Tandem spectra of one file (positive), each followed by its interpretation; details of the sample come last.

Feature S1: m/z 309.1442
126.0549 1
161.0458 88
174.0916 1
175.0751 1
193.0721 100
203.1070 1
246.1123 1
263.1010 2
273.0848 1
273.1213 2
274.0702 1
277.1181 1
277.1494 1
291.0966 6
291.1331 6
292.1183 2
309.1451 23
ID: Composition C15H21N2O5+; not identified further. This scan alone may not settle the call. Observed at 117 s.

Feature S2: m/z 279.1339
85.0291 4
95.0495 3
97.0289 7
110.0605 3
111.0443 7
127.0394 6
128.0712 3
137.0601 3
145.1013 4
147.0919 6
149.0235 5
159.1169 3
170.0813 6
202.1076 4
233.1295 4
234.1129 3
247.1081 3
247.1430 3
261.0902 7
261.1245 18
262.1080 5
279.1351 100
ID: Precursor loses NH3 to 262.1080, H2O to 261.1245, CH2O2 to 233.1295, C5H8O4 to 147.0919. Tentative composition C14H19N2O4+. Confidence 0.78. Observed at 118 s.

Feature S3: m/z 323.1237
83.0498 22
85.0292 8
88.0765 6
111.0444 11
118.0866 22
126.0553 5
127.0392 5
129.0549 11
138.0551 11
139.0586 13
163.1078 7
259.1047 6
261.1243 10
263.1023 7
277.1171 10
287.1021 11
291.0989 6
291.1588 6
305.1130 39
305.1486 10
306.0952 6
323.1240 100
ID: Precursor loses H2O to 305.1130, CH4O to 291.0989, 2 H2O to 287.1021, C2H4O2 to 263.1023. Main product ions: 305.1130 C15H17N2O5+, 83.0498 C5H7O+. Ion C15H19N2O6+, likely [M+H]+ of C15H18N2O6; structure open. Confidence 0.77. Observed at 118 s.

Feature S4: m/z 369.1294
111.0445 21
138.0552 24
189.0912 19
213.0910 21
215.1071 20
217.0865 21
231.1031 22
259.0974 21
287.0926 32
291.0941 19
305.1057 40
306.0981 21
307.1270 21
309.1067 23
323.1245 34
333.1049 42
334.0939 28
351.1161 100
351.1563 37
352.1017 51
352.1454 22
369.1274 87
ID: Precursor loses H2O + NH3 to 334.0939, CH2O2 to 323.1245. Small ions: 138.0552 C7H8NO2+, 111.0445 C6H7O2+. Observed at 124 s.

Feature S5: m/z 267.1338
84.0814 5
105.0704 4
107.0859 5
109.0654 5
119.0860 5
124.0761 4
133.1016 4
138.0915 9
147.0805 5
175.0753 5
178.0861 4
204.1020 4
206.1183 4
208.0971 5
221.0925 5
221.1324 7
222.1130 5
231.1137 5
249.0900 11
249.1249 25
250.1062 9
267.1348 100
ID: Precursor loses H2O to 249.1249, CH3NO to 222.1130, C2H6O to 221.0925, C5H7NO3 to 138.0915. Tentative composition C13H19N2O4+. Confidence 0.85. Observed at 128 s.

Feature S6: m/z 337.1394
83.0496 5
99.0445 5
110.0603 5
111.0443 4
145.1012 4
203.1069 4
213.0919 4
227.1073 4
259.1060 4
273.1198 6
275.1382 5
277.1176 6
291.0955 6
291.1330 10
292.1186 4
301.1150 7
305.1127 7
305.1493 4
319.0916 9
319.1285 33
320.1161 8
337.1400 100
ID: Precursor loses H2O to 319.1285, CH4O to 305.1127, CH3NO to 292.1186. Ion C16H21N2O6+, likely [M+H]+ of C16H20N2O6; structure open. Observed at 129 s.

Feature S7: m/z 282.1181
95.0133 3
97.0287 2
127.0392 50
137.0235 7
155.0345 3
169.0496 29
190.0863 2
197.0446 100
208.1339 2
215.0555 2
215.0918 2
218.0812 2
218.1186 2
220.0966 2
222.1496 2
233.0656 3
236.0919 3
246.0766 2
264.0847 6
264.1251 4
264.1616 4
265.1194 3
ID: Peaks explained: 197.0446 C9H9O5+, 127.0392 C6H7O3+. Ion C10H20NO8+, likely [M+NH4]+ of C10H16O8; structure open. Confidence 0.87. Observed at 136 s.

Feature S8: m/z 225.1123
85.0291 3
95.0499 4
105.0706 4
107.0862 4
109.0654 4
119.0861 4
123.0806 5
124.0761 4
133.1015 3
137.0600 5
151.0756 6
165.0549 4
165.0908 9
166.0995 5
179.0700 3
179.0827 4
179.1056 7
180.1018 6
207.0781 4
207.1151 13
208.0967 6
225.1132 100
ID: Precursor loses C2H6O to 179.0700, C2H4O2 to 165.0908. Assigned ions: 165.0908 C10H13O2+, 151.0756 C9H11O2+. Tentative composition C12H17O4+. Confidence 0.78. Observed at 137 s.

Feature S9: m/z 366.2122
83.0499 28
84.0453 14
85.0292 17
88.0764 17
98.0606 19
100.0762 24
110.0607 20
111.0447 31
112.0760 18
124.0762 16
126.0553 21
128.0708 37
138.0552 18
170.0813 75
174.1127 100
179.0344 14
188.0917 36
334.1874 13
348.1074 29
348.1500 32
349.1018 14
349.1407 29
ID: Precursor loses CH4O to 334.1874. Ion C16H32NO8+, likely [M+H]+ of C16H31NO8; structure open. Confidence 0.89. Observed at 142 s.

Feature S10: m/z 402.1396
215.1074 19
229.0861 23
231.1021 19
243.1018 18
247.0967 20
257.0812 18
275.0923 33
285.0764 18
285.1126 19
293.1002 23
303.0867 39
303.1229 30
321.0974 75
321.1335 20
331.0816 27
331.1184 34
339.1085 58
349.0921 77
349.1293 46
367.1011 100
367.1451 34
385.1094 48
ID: Ion C17H24NO10+, likely [M+NH4]+ of C17H20O10; structure open. Confidence 0.97. Observed at 142 s.

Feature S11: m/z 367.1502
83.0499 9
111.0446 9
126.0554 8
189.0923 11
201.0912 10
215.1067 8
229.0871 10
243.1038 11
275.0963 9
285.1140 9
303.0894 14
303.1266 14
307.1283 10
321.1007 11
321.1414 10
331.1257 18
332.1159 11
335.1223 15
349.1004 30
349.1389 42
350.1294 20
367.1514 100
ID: Small ions: 126.0554 C6H8NO2+, 111.0446 C6H7O2+. Observed at 143 s.

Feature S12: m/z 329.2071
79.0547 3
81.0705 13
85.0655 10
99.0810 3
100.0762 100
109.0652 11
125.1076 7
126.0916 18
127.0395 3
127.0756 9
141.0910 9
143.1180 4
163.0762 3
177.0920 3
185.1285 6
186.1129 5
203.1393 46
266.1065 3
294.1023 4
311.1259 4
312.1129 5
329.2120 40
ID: Tentative composition C16H29N2O5+. Confidence 0.79. Observed at 144 s.

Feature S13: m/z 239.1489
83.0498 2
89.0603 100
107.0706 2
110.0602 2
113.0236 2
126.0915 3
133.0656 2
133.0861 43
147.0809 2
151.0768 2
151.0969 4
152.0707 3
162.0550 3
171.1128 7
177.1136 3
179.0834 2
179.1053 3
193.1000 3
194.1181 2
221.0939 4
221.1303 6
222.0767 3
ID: [M+H]+ of C10H22O6; a weak lead is pentaethylene glycol, OCCOCCOCCOCCOCCO or something close to it. This scan alone may not settle the call. Confidence 0.61. Observed at 145 s.
Possible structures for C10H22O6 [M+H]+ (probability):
pentaethylene glycol, OCCOCCOCCOCCOCCO: 0.39
none of these: 0.61

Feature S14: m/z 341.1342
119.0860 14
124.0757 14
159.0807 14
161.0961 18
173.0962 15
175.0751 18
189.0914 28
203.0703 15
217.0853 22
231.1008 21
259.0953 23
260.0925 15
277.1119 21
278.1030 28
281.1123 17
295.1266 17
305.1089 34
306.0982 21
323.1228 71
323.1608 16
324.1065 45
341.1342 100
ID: Precursor loses H2O + NH3 to 306.0982. Composition C15H21N2O7+; not identified further. This scan alone may not settle the call. Confidence 0.98. Observed at 146 s.

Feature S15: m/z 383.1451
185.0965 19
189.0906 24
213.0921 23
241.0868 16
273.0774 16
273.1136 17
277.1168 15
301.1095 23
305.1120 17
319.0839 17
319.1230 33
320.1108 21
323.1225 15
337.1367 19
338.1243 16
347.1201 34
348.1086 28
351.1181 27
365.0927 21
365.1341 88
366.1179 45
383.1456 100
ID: Precursor loses H2O + NH3 to 348.1086, CH3NO to 338.1243. Main product ions: 365.1341 C17H21N2O7+, 348.1086 C17H18NO7+, 273.1136 C16H17O4+, 213.0921 C14H13O2+, 189.0906 C12H13O2+, 185.0965 C13H13O+. Tentative composition C17H23N2O8+. Confidence 0.66. Observed at 146 s.

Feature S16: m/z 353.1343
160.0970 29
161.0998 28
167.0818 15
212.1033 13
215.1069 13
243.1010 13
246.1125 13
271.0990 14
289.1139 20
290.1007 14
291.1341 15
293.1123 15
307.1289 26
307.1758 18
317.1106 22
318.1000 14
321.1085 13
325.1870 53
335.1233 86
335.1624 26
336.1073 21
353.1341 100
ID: Precursor loses CH4O to 321.1085, CH2O2 to 307.1289. Tentative composition C16H21N2O7+. Observed at 146 s.

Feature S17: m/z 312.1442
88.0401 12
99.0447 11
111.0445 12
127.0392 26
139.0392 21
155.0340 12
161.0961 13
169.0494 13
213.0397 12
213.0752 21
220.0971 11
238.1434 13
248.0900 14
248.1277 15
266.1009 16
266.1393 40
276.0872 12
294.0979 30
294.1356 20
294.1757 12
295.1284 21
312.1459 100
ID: Precursor loses H2O to 294.1356, CH2O2 to 266.1393, CH2O2 + H2O to 248.1277, C2H2O3 to 238.1434. Ion C15H22NO6+, likely [M+H]+ of C15H21NO6; structure open. Confidence 0.80. Observed at 147 s.
Possible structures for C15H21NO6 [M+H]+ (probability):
Domoic acid, CC(=CC=CC(C)C(=O)O)C1CNC(C(=O)O)C1CC(=O)O: 0.11
Isodomoic acid c, C=C(CCC=C(C)C(=O)O)C1CNC(C(=O)O)C1CC(=O)O: 0.08
Isodomoic acid B, CC(=CCC=C(C)C1CNC(C(=O)O)C1CC(=O)O)C(=O)O: 0.04
none of these: 0.77

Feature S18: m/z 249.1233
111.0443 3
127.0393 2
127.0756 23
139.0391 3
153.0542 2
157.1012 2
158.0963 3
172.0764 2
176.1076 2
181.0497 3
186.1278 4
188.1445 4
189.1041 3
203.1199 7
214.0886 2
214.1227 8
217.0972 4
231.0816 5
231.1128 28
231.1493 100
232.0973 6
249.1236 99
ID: Precursor loses H2O to 231.1128. Composition C13H17N2O3+; not identified further. Observed at 150 s.

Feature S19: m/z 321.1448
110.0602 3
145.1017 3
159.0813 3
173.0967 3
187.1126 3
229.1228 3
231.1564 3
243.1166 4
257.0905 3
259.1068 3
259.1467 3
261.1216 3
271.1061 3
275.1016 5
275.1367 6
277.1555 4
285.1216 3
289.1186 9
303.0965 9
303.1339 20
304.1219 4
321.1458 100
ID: Precursor loses H2O to 303.1339, CH4O to 289.1186, CO2 to 277.1555. Composition C16H21N2O5+; not identified further. This scan alone may not settle the call. Confidence 0.97. Observed at 153 s.

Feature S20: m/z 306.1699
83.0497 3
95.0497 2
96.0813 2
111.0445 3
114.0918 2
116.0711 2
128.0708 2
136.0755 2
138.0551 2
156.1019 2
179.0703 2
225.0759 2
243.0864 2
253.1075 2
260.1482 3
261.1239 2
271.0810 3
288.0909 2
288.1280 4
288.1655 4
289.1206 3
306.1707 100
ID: Tentative composition C17H24NO4+. Confidence 0.57. Observed at 153 s.

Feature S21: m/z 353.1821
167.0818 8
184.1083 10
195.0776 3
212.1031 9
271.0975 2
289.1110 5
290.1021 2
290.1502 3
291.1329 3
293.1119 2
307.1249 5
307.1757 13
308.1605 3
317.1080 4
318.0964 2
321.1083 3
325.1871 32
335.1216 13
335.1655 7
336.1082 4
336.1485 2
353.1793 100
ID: Precursor loses CO to 325.1871, CH3NO to 308.1605. Small ions: 167.0818 C8H11N2O2+. Observed at 154 s.

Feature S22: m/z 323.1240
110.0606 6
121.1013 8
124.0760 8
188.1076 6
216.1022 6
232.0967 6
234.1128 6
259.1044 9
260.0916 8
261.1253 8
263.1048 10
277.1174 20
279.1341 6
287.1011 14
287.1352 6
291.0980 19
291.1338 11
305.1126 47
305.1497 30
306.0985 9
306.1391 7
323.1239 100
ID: Precursor loses NH3 to 306.0985, CH4O to 291.0980, CO2 to 279.1341. Composition C15H19N2O6+; not identified further. Observed at 155 s.

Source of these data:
Source given for the study: environmental samples
Instrument: Q Exactive
Preparation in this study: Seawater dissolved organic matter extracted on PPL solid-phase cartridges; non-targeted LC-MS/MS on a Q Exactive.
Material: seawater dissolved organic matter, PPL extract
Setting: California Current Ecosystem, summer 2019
Extract: PPL solid-phase extraction
Project: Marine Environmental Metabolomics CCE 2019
